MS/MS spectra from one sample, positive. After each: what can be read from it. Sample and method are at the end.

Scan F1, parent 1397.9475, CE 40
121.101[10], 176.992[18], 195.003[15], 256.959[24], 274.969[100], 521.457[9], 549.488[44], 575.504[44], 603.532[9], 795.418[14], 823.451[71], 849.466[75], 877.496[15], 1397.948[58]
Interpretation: Tentatively the lipid CL 66:3 (C75H140O17P2, [M+Na]+). Much of the strong signal is not assigned to this ion. tR 9.6 min.

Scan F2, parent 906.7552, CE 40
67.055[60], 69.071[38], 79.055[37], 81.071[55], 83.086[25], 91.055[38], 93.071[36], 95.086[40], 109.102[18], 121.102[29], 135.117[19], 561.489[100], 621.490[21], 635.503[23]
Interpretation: The ion is C58H100NO6+. Likely class: Glycerolipids. tR 9.7 min.
Fragment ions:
621.490 = C41H65O4+
135.117 = C10H15+
121.102 = C9H13+
109.102 = C8H13+
95.086 = C7H11+
93.071 = C7H9+
91.055 = C7H7+
83.086 = C6H11+
81.071 = C6H9+
79.055 = C6H7+
69.071 = C5H9+
67.055 = C5H7+

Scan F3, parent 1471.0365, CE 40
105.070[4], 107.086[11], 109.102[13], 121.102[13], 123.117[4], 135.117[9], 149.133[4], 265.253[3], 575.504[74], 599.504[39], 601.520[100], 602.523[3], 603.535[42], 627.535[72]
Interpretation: The ion is C81H150NO17P2+. Much of the strong signal is not assigned to this ion. tR 9.8 min.

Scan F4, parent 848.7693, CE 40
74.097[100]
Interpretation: Best ion formula, uncertain: C53H102NO6+. tR 9.7 min.

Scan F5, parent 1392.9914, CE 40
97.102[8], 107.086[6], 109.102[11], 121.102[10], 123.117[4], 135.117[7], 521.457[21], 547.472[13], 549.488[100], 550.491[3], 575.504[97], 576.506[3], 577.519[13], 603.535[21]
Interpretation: The ion is C75H144NO17P2+. Much of the strong signal is not assigned to this ion. tR 9.6 min.

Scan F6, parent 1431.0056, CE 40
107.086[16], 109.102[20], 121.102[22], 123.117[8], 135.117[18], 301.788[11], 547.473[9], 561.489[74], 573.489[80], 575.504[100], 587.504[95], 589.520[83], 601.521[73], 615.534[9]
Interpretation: Fragments with one fitting formula: 123.117 C9H15+, 121.102 C9H13+, 109.102 C8H13+, 107.086 C8H11+. tR 9.5 min.

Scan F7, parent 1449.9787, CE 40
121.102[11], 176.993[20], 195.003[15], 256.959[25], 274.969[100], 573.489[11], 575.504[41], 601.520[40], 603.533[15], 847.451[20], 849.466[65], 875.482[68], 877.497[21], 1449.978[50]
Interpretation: Best ion formula, uncertain: C79H144NaO17P2+. Much of the strong signal is not assigned to this ion. tR 9.7 min.

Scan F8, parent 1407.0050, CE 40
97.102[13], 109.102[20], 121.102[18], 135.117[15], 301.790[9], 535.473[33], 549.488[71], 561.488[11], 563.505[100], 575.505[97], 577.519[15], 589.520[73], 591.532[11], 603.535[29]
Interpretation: Fragments with one fitting formula: 135.117 C10H15+, 121.102 C9H13+, 109.102 C8H13+, 97.102 C7H13+. tR 9.8 min.

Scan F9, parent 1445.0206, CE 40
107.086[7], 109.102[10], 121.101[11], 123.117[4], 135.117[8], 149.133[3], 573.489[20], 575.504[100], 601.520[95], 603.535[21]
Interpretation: The ion is C79H148NO17P2+. Much of the strong signal is not assigned to this ion. tR 9.7 min.

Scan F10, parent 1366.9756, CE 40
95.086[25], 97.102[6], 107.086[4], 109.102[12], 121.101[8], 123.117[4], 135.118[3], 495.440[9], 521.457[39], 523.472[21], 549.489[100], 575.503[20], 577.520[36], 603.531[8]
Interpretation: Best ion formula, uncertain: C73H142NO17P2+. Much of the strong signal is not assigned to this ion. tR 9.5 min.

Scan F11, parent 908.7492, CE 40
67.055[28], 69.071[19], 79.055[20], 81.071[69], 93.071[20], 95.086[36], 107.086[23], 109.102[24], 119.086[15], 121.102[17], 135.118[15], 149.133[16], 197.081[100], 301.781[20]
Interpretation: Fragments with one fitting formula: 149.133 C11H17+, 135.118 C10H15+, 121.102 C9H13+, 119.086 C9H11+, 109.102 C8H13+, 107.086 C8H11+, 95.086 C7H11+, 93.071 C7H9+, 81.071 C6H9+, 79.055 C6H7+. tR 9.6 min.

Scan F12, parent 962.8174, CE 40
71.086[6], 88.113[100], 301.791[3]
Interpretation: Best ion formula, uncertain: C62H108NO6+. tR 9.5 min.
Fragment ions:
71.086 = C5H11+

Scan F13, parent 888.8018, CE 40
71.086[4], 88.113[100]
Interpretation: Best ion formula, uncertain: C56H106NO6+. Likely class: Glycerolipids. tR 9.8 min.
Fragment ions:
71.086 = C5H11+

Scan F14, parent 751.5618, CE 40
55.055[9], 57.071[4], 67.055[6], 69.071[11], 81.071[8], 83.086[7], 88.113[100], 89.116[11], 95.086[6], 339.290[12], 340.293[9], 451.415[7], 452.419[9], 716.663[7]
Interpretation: Fragments with one fitting formula: 95.086 C7H11+, 88.113 C5H14N+, 83.086 C6H11+, 81.071 C6H9+, 69.071 C5H9+, 67.055 C5H7+. The spectrum may be mixed. tR 9.5 min.

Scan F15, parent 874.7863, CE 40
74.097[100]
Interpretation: Best ion formula, uncertain: C55H104NO6+. tR 9.7 min.

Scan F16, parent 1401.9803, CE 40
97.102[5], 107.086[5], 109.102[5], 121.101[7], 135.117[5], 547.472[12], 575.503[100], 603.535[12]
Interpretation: Best ion formula, uncertain: C77H143O17P2+. Much of the strong signal is not assigned to this ion. tR 9.6 min.

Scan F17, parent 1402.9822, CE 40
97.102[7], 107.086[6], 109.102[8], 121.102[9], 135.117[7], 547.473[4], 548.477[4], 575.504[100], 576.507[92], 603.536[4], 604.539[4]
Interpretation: Best ion formula, uncertain: C77H143O17P2+. The selected precursor is its M+1 isotope peak. tR 9.5 min.

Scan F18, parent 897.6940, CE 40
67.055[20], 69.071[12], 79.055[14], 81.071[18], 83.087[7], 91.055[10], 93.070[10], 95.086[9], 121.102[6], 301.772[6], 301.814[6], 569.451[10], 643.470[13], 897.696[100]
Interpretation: Ion C57H94NaO6+, likely [M+Na]+ of C57H94O6; structure open. Likely class: Glycerolipids. tR 9.5 min.
Fragment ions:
897.696 = precursor
121.102 = C9H13+
95.086 = C7H11+
93.070 = C7H9+
91.055 = C7H7+
83.087 = C6H11+
81.071 = C6H9+
79.055 = C6H7+
69.071 = C5H9+
67.055 = C5H7+

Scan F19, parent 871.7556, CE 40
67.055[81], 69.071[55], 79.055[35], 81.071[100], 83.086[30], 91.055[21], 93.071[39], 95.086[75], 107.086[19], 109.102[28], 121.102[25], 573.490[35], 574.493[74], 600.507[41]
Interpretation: Best ion formula, uncertain: C55H100NO6+. tR 9.8 min.

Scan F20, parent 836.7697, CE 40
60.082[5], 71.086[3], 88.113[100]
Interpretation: Best ion formula, uncertain: C52H102NO6+. tR 9.7 min.

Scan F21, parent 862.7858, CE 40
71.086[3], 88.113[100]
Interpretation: Best ion formula, uncertain: C54H104NO6+. tR 9.7 min.

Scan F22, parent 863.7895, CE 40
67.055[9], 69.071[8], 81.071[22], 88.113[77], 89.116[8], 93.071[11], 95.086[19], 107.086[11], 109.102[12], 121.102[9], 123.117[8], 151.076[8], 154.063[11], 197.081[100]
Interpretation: Best ion formula, uncertain: C54H104NO6+. The selected precursor is its M+1 isotope peak. The spectrum may be mixed. tR 9.6 min.

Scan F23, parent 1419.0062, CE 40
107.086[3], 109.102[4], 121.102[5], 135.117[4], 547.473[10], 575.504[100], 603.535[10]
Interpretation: The ion is C77H146NO17P2+. Much of the strong signal is not assigned to this ion. tR 9.6 min.

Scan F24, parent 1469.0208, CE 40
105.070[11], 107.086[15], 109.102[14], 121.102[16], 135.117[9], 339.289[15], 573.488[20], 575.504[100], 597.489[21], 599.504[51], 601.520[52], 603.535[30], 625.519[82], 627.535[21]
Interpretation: Best ion formula, uncertain: C81H148NO17P2+. Much of the strong signal is not assigned to this ion. tR 9.5 min.

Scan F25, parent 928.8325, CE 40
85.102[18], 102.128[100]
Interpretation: Best ion formula, uncertain: C59H110NO6+. tR 9.8 min.
Fragment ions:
85.102 = C6H13+

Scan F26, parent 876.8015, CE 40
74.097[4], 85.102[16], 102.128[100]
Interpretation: Best ion formula, uncertain: C55H106NO6+. Likely class: Glycerolipids. tR 9.7 min.
Fragment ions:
85.102 = C6H13+

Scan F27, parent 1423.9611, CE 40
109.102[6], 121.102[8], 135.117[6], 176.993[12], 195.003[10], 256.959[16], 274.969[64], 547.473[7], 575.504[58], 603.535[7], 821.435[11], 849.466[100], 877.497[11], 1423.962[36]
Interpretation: The ion is C77H142NaO17P2+. This ion alone may not settle the call. Much of the strong signal is not assigned to this ion. tR 9.6 min.

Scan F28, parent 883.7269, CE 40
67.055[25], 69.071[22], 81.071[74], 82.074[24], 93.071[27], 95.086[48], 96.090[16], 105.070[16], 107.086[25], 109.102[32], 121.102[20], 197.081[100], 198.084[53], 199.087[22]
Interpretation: Fragments with one fitting formula: 121.102 C9H13+, 109.102 C8H13+, 107.086 C8H11+, 105.070 C8H9+, 95.086 C7H11+, 93.071 C7H9+, 81.071 C6H9+, 69.071 C5H9+, 67.055 C5H7+. tR 9.5 min.

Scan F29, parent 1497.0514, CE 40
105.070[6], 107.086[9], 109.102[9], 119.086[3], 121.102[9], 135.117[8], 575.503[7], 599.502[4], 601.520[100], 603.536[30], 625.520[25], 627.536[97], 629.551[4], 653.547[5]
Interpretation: Best ion formula, uncertain: C83H152NO17P2+. Much of the strong signal is not assigned to this ion. tR 9.8 min.

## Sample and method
Organism: Homo sapiens; Rickettsia parkeri
Instrument: Thermo Q Exactive HF hybrid Orbitrap
Treatment: Rickettsia parkeri infection
Time: 4 days
Strain: A549
Material: A549 cells
Study: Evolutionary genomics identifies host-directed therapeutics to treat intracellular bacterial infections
